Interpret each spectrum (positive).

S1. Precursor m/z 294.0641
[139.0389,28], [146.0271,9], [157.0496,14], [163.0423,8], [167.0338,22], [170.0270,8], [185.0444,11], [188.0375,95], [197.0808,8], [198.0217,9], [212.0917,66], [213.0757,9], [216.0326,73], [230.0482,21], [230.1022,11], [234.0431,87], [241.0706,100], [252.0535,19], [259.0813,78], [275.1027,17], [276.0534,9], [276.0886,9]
Likely formula C10H15NO7S ([M+H]+, ion C10H16NO7S+). Class: Carboxylic acids and derivatives. Retention 0.9 min.
Peaks: 139.0389: C7H7O3+ | 146.0271: C5H8NO2S+ | 157.0496: C7H9O4+ | 163.0423: C6H11O3S+ | 167.0338: C8H7O4+ | 170.0270: C7H8NO2S+ | 185.0444: C8H9O5+ | 188.0375: C7H10NO3S+ | 197.0808: C10H13O4+ | 198.0217: C8H8NO3S+ | 212.0917: C10H14NO4+ | 213.0757: C10H13O5+ | 216.0326: C8H10NO4S+ | 230.0482: C9H12NO4S+ | 230.1022: C10H16NO5+ | 234.0431: C8H12NO5S+ | 252.0535: C8H14NO6S+ | 276.0534: C10H14NO6S+
Ranked candidates for C10H15NO7S [M+H]+: CC(=O)NC(CSC(CCC(=O)O)C(=O)O)C(=O)O (in silico) (0.07) | CC(=O)NC(CSC(CC(=O)O)CC(=O)O)C(=O)O (in silico) (0.03) | other (0.90)

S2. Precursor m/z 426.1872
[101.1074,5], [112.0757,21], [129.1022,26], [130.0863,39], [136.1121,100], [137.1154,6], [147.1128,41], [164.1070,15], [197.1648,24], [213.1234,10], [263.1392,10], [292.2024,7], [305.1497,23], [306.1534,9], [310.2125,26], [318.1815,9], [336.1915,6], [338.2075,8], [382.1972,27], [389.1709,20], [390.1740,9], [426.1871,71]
Ranked ion formulas (unconfirmed): C19H28N3O8+, score 0.87. Top candidate: [M+H]+ of C19H27N3O8. Under C19H28N3O8+: assigned ions: 382.1972 C18H28N3O6+, 338.2075 C17H28N3O4+, 336.1915 C17H26N3O4+, 318.1815 C17H24N3O3+, 310.2125 C16H28N3O3+, 305.1497 C16H21N2O4+, 292.2024 C16H26N3O2+, 263.1392 C14H19N2O3+, 213.1234 C10H17N2O3+, 197.1648 C11H21N2O+, 164.1070 C10H14NO+, 147.1128 C6H15N2O2+, 136.1121 C9H14N+, 130.0863 C6H12NO2+, 129.1022 C6H13N2O+, 112.0757 C6H10NO+, 101.1074 C5H13N2+. Precursor loses CO2 to 382.1972. Retention 1.9 min.

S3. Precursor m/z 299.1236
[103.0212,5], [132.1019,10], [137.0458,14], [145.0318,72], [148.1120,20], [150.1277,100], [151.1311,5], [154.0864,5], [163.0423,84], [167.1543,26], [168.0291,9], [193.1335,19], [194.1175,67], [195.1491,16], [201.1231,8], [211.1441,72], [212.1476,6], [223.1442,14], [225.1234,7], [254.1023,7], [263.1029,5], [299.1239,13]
Low-mass fragments fit 154.0864 C8H12NO2+, 137.0458 C5H5N4O+, 132.1019 C6H14NO2+. Retention 1.4 min.

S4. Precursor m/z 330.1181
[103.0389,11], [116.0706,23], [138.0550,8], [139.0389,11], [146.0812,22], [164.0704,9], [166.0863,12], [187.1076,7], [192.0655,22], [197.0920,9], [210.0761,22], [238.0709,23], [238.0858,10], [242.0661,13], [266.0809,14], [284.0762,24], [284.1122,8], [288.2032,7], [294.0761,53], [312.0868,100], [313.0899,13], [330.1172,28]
Tentative composition C14H20NO8+. Retention 0.7 min.
Peaks: 103.0389: C4H7O3+ | 116.0706: C5H10NO2+ | 138.0550: C7H8NO2+ | 139.0389: C7H7O3+ | 146.0812: C6H12NO3+ | 164.0704: C9H10NO2+ | 166.0863: C9H12NO2+ | 192.0655: C10H10NO3+ | 210.0761: C10H12NO4+ | 238.0709: C11H12NO5+ | 242.0661: C10H12NO6+ | 284.0762: C12H14NO7+ | 284.1122: C13H18NO6+ | 330.1172: C14H20NO8+ precursor

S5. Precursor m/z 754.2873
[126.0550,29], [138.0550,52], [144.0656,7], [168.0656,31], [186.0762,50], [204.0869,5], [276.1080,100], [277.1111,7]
Tentatively CC(=O)NC1C(OC2C(CO)OC(O)C(NC(C)=O)C2OC(C)C(=O)O)OC(CO)C(OC2OC(CO)C(O)C(OC(C)C(=O)O)C2NC(C)=O)C1O or a related isomer (C30H49N3O20, [M+H-H2O]+). Class: Organooxygen compounds. Retention 1.0 min.
Peaks: 126.0550: C6H8NO2+ | 138.0550: C7H8NO2+ | 144.0656: C6H10NO3+ | 168.0656: C8H10NO3+ | 186.0762: C8H12NO4+ | 204.0869: C8H14NO5+ | 276.1080: C11H18NO7+
Ranked candidates for C30H49N3O20 [M+H-H2O]+: CC(=O)NC1C(OC2C(CO)OC(O)C(NC(C)=O)C2OC(C)C(=O)O)OC(CO)C(OC2OC(CO)C(O)C(OC(C)C(=O)O)C2NC(C)=O)C1O (0.23) | other (0.77)

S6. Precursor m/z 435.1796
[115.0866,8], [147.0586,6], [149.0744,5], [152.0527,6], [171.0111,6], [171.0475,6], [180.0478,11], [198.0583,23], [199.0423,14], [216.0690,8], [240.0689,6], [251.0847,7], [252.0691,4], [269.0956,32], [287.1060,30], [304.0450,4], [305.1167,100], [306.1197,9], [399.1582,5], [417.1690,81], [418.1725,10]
Ranked ion formulas (unconfirmed): C18H31N2O8S+, score 0.43. Precursor loses H2O to 417.1690. Low-mass fragments fit 115.0866 C5H11N2O+. Retention 1.6 min.

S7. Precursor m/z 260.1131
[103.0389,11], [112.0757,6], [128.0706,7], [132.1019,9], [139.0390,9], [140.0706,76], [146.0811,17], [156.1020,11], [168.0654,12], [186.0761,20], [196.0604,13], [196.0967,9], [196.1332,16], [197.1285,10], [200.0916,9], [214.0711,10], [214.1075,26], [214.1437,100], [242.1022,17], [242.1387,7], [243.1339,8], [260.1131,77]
Composition C11H18NO6+; not identified further. Class: Carboxylic acids and derivatives. Retention 0.7 min.
Peaks: 103.0389: C4H7O3+ | 112.0757: C6H10NO+ | 128.0706: C6H10NO2+ | 132.1019: C6H14NO2+ | 139.0390: C7H7O3+ | 140.0706: C7H10NO2+ | 146.0811: C6H12NO3+ | 156.1020: C8H14NO2+ | 168.0654: C8H10NO3+ | 186.0761: C8H12NO4+ | 196.0604: C9H10NO4+ | 196.0967: C10H14NO3+ | 200.0916: C9H14NO4+ | 214.0711: C9H12NO5+ | 214.1075: C10H16NO4+ | 242.1022: C11H16NO5+ | 260.1131: C11H18NO6+ precursor

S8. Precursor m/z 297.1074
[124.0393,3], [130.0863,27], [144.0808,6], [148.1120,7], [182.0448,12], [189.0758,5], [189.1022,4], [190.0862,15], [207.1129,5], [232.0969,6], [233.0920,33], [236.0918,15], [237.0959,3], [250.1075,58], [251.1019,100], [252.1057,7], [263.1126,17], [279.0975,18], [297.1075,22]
Likely formula C13H16N2O6 ([M+H]+, ion C13H17N2O6+). Class: Carboxylic acids and derivatives. Retention 0.7 min.
Peaks: 130.0863: C6H12NO2+ | 144.0808: C10H10N+ | 148.1120: C10H14N+ | 182.0448: C8H8NO4+ | 189.0758: C8H13O5+ | 190.0862: C11H12NO2+ | 207.1129: C11H15N2O2+ | 233.0920: C12H13N2O3+ | 236.0918: C12H14NO4+ | 251.1019: C12H15N2O4+ | 279.0975: C13H15N2O5+ | 297.1075: C13H17N2O6+ precursor

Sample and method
Species: Actinobacteria bacterium OV320
Mass spectrometer: Q Exactive
Medium: R2A
Material: culture supernatant
Strain: Actinobacteria bacterium OV320
Method: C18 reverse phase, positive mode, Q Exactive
Extract: methanol-water (1:1)
Title: Populus trees 153 microbial isolates
Keywords: Populus tree, Plant-microbiome
